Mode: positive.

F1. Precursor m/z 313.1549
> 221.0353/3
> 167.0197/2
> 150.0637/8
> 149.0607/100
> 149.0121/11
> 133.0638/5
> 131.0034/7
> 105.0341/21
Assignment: Tentative composition C18H21N2O3+. Confidence 0.61. RT 386 s.
Peak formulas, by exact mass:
105.0341 C7H5O+
149.0607 C9H9O2+ (loss of C9H12N2O)

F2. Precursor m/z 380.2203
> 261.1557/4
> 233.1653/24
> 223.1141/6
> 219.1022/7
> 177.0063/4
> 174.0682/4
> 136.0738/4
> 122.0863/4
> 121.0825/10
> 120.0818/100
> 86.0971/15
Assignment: [M+H]+ of C19H29N3O5; a weak lead is Leu-Phe-Thr, CC(C)CC(N)C(=O)NC(Cc1ccccc1)C(=O)NC(C(=O)O)C(C)O or something close to it. Confidence 0.52. RT 189 s.
Chance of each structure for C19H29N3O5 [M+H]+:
Ile-Phe-Thr, CCC(C)C(N)C(=O)NC(Cc1ccccc1)C(=O)NC(C(=O)O)C(C)O 22%
Leu-Phe-Thr, CC(C)CC(N)C(=O)NC(Cc1ccccc1)C(=O)NC(C(=O)O)C(C)O 19%
not listed 59%
Peak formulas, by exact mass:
86.0971 C5H12N+
120.0818 C8H10N+
219.1022 C13H15O3+ (loss of C6H15N3O2)
223.1141 C16H15O+ (loss of C3H15N3O4)
233.1653 C14H21N2O+ (loss of C5H9NO4)

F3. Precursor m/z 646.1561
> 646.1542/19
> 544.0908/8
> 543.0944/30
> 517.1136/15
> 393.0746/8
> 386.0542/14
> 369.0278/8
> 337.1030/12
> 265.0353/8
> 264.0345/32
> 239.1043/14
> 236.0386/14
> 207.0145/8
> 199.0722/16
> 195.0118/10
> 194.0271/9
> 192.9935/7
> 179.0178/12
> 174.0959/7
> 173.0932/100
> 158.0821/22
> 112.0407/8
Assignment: Mass differences fit C5H7NO3 to 517.1136. By mass alone: 173.0932 C7H13N2O3+, 158.0821 C7H12NO3+, 112.0407 C5H6NO2+. Formula candidates: C25H32N3O15S+, score 0.14. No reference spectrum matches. RT 180 s.

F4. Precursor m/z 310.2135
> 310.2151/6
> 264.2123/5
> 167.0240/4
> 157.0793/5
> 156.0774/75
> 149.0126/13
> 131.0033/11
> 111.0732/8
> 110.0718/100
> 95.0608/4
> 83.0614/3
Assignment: Tentatively C10:0 N-Acyl Histidine, CCCCCCCCCC(=O)NC(Cc1cnc[nH]1)C(=O)O (C16H27N3O3, [M+H]+). Class: Carboxylic acids and derivatives. Confidence 0.60. RT 289 s.
Chance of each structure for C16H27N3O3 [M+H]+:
C10:0 N-Acyl Histidine, CCCCCCCCCC(=O)NC(Cc1cnc[nH]1)C(=O)O 60%
not listed 40%
Peak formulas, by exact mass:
110.0718 C5H8N3+
156.0774 C6H10N3O2+ (loss of C10H18O)
310.2151 C16H28N3O3+ precursor

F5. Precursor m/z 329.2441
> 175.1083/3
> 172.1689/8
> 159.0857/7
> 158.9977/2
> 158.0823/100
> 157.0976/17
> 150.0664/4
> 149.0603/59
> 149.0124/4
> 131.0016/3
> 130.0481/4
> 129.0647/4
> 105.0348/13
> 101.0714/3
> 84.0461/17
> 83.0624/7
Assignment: Tentative composition C17H33N2O4+. Confidence 0.69. RT 358 s.
Peak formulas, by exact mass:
105.0348 C7H5O+
149.0603 C9H9O2+ (loss of C8H24N2O2)
157.0976 C7H13N2O2+ (loss of C10H20O2)
158.0823 C7H12NO3+ (loss of C10H21NO)

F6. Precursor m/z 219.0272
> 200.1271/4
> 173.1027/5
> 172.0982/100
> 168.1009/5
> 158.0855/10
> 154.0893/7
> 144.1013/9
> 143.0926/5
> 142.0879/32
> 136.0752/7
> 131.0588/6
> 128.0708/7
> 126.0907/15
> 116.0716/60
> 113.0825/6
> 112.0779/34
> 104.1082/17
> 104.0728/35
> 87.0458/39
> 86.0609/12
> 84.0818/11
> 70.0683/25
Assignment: By mass alone: 86.0609 C4H8NO+. Formula: undetermined. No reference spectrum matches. RT 15 s.

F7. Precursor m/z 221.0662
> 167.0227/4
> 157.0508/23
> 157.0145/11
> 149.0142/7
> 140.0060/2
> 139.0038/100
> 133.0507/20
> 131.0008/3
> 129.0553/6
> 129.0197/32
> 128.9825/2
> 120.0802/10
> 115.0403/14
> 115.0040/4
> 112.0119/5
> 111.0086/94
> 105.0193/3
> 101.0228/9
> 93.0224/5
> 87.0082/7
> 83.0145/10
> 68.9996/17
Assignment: Mass differences fit CH2O2 + H2O to 157.0508. Formula candidates: C8H13O7+, score 0.87. If right, neutral C8H12O7, [M+H]+. Assuming C8H13O7+: assigned ions: 157.0508 C7H9O4+, 157.0145 C6H5O5+, 133.0507 C5H9O4+, 129.0553 C6H9O3+, 129.0197 C5H5O4+, 115.0403 C5H7O3+, 111.0086 C5H3O3+, 87.0082 C3H3O3+. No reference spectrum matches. RT 50 s.

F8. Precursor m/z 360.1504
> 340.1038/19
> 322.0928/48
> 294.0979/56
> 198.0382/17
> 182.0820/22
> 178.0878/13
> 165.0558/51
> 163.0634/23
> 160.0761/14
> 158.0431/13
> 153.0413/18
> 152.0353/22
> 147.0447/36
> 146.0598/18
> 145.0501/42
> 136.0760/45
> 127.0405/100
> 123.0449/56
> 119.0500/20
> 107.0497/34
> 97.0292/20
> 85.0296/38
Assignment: Tentative composition C12H26NO11+. Confidence 0.82. RT 22 s.
Peak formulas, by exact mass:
85.0296 C4H5O2+
97.0292 C5H5O2+
107.0497 C7H7O+
119.0500 C8H7O+
123.0449 C7H7O2+
127.0405 C6H7O3+
145.0501 C6H9O4+
147.0447 C9H7O2+
152.0353 C7H6NO3+
160.0761 C10H10NO+
163.0634 C9H9NO2+•
165.0558 C9H9O3+ (loss of C3H17NO8)
178.0878 C10H12NO2+ (loss of C2H14O9)
182.0820 C9H12NO3+ (loss of C3H14O8)

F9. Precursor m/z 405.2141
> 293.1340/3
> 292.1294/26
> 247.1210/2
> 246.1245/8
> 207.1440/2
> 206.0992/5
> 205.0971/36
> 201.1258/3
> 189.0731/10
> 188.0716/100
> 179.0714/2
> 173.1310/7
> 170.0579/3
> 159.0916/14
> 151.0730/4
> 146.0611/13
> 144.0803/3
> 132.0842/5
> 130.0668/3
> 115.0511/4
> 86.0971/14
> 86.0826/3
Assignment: [M+H]+ of C20H28N4O5; a weak lead is CCC(C)C(N)C(=O)NC(CO)C(=O)NC(Cc1c[nH]c2ccccc12)C(=O)O or something close to it. Class: Polypeptides. Confidence 0.53. RT 225 s.
Chance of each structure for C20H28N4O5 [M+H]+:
CCC(C)C(N)C(=O)NC(CO)C(=O)NC(Cc1c[nH]c2ccccc12)C(=O)O 7%
CC(C)CC(N)C(=O)NC(CO)C(=O)NC(Cc1c[nH]c2ccccc12)C(=O)O 5%
not listed 88%
Peak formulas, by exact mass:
86.0971 C5H12N+
115.0511 C4H7N2O2+
146.0611 C9H8NO+
188.0716 C11H10NO2+
246.1245 C13H16N3O2+ (loss of C7H13NO3)
292.1294 C14H18N3O4+ (loss of C6H11NO)

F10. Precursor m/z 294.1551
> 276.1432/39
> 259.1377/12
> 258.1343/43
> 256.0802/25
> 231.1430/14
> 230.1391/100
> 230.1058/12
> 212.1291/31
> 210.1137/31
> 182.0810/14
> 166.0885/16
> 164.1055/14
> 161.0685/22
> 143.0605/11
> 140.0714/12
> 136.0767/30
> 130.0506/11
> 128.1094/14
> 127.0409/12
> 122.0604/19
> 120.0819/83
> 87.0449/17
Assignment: [M+H]+ of C12H23NO7; a weak lead is CC(C)CC(NC(C=O)C(O)C(O)C(O)CO)C(=O)O or something close to it. Confidence 0.65. RT 26 s.
Chance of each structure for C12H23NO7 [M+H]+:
CC(C)CC(NC(C=O)C(O)C(O)C(O)CO)C(=O)O 42%
CC(C)CC(NCC(=O)C(O)C(O)C(O)CO)C(=O)O 4%
CC(C)(C)C(N)C(=O)OCC(=O)C(O)C(O)C(O)CO 3%
not listed 51%
Peak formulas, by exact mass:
87.0449 C4H7O2+
120.0819 C8H10N+ (loss of C4H14O7)
122.0604 C7H8NO+ (loss of C5H16O6)
130.0506 C5H8NO3+ (loss of C7H16O4)
136.0767 C8H10NO+ (loss of C4H14O6)
140.0714 C7H10NO2+ (loss of C5H14O5)
210.1137 C11H16NO3+ (loss of CH8O4)
212.1291 C11H18NO3+ (loss of CH6O4)
230.1391 C11H20NO4+ (loss of CH2O2 + H2O)
258.1343 C12H20NO5+ (loss of 2 H2O)

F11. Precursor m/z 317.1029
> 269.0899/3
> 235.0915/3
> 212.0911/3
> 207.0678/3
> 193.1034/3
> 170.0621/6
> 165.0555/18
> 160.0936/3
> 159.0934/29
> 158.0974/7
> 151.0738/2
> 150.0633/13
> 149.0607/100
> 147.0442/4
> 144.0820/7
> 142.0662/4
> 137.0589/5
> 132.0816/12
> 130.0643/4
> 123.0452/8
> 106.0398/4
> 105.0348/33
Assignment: Tentative composition C17H17O6+. This spectrum alone may not be enough to confirm it. Confidence 0.69. RT 227 s.
Peak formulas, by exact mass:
105.0348 C7H5O+
123.0452 C7H7O2+ (loss of C10H10O4)
147.0442 C9H7O2+ (loss of C8H10O4)
149.0607 C9H9O2+ (loss of C8H8O4)
165.0555 C9H9O3+ (loss of C8H8O3)

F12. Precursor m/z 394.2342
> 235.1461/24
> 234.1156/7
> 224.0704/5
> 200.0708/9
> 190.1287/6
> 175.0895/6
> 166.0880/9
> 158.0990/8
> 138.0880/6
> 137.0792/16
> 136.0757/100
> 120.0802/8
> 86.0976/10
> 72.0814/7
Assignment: Ion C20H32N3O5+, likely [M+H]+ of C20H31N3O5; structure open. Confidence 0.95. RT 217 s.
Chance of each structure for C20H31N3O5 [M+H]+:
Tyr-Val-Ile, CCC(C)C(NC(=O)C(NC(=O)C(N)Cc1ccc(O)cc1)C(C)C)C(=O)O 8%
Tyr-Val-Leu, CC(C)CC(NC(=O)C(NC(=O)C(N)Cc1ccc(O)cc1)C(C)C)C(=O)O 7%
not listed 85%
Peak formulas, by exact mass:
72.0814 C4H10N+
86.0976 C5H12N+
136.0757 C8H10NO+
138.0880 C3H12N3O3+
166.0880 C9H12NO2+
200.0708 C12H10NO2+ (loss of C8H22N2O3)
235.1461 C13H19N2O2+ (loss of C7H13NO3)

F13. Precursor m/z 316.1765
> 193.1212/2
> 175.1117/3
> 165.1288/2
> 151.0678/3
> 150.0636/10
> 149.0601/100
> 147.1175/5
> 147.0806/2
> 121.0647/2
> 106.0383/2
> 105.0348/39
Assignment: Likely 2-[2-[2-(2-hydroxyethoxy)ethoxy]ethoxy]ethyl benzoate, O=C(OCCOCCOCCOCCO)c1ccccc1 (C15H22O6, [M+NH4]+). Class: Benzene and substituted derivatives. Confidence 0.75. RT 289 s.
Chance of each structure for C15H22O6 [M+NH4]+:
2-[2-[2-(2-hydroxyethoxy)ethoxy]ethoxy]ethyl benzoate, O=C(OCCOCCOCCOCCO)c1ccccc1 75%
not listed 25%
Peak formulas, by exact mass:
105.0348 C7H5O+ benzoyl
147.1175 C11H15+ (loss of C4H11NO6)
149.0601 C9H9O2+ (loss of C6H17NO4)

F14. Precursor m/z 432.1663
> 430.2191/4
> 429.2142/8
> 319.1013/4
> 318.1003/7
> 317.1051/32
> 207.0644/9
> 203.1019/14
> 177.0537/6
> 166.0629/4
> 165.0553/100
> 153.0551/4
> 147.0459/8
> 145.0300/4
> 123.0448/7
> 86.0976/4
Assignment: Tentative composition C22H26NO8+. Confidence 0.81. RT 139 s.
Peak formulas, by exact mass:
86.0976 C5H12N+
123.0448 C7H7O2+
145.0300 C9H5O2+
147.0459 C9H7O2+
153.0551 C8H9O3+
165.0553 C9H9O3+
317.1051 C17H17O6+ (loss of C5H9NO2)
318.1003 C16H16NO6+ (loss of C6H10O2)

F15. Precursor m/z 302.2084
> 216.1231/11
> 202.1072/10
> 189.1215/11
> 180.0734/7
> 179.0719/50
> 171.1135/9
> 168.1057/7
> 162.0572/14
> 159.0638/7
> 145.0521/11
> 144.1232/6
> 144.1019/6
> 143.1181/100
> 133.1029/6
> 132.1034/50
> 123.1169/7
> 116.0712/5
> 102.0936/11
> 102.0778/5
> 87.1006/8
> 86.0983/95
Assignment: The ion is C14H28N3O4+. A better scan would help confirm this. RT 209 s.

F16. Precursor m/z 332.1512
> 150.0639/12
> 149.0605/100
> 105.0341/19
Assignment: [M+NH4]+ of C18H18O5; probably Diethylene glycol dibenzoate, O=C(OCCOCCOC(=O)c1ccccc1)c1ccccc1 or a near isomer. Confidence 0.89. RT 12 s.
Chance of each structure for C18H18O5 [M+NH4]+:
Diethylene glycol dibenzoate, O=C(OCCOCCOC(=O)c1ccccc1)c1ccccc1 49%
not listed 51%
Peak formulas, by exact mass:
105.0341 C7H5O+
149.0605 C9H9O2+ (loss of C9H13NO3)

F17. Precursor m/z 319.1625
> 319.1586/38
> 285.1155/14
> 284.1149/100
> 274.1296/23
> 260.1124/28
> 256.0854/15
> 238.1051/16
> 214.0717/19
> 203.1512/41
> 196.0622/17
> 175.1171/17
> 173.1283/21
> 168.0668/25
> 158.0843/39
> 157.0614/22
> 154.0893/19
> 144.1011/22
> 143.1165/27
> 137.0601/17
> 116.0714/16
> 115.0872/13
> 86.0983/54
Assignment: By mass alone: 168.0668 C8H10NO3+, 157.0614 C6H9N2O3+, 116.0714 C5H10NO2+, 115.0872 C5H11N2O+. Formula: undetermined. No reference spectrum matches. RT 34 s.

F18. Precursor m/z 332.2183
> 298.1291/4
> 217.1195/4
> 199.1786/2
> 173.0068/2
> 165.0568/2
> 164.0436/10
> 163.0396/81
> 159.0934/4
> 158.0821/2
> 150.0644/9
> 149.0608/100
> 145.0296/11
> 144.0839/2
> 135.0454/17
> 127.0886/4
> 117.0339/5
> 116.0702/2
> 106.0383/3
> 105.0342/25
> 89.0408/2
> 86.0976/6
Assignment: Ion C15H30N3O5+, likely [M+H]+ of C15H29N3O5; structure open. Confidence 0.72. RT 55 s.
Peak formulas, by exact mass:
86.0976 C5H12N+
105.0342 C7H5O+
117.0339 C8H5O+
135.0454 C8H7O2+ (loss of C7H23N3O3)
145.0296 C9H5O2+ (loss of C6H25N3O3)
149.0608 C9H9O2+ (loss of C6H21N3O3)
163.0396 C9H7O3+ (loss of C6H23N3O2)
217.1195 C9H17N2O4+ (loss of C6H13NO)

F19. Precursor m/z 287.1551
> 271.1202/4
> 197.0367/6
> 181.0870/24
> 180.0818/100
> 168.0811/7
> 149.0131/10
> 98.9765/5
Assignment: Formula candidates: C20H19N2+, score 0.53. Assuming C20H19N2+: main product ions: 180.0818 C13H10N+, 168.0811 C12H10N+. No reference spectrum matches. RT 449 s.

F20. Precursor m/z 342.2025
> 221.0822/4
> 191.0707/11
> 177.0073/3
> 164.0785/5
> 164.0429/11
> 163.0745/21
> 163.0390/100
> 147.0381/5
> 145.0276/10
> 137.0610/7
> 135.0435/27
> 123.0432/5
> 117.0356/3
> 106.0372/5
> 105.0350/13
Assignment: Tentative composition C16H28N3O5+. A better scan would help confirm this. Confidence 0.63. RT 231 s.
Peak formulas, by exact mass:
105.0350 C7H5O+
135.0435 C6H5N3O+•
137.0610 C8H9O2+
163.0745 C8H9N3O+•

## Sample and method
Source given for the study: food fermentation metagenome
Instrument: maXis
Preparation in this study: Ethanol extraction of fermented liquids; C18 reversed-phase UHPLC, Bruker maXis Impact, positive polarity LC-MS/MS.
Sample: extract: ethanol; method: C18 RP-UHPLC, positive mode, maXis Impact
Dataset: GFOP - Food - Plate3 fermentedLQ
Repository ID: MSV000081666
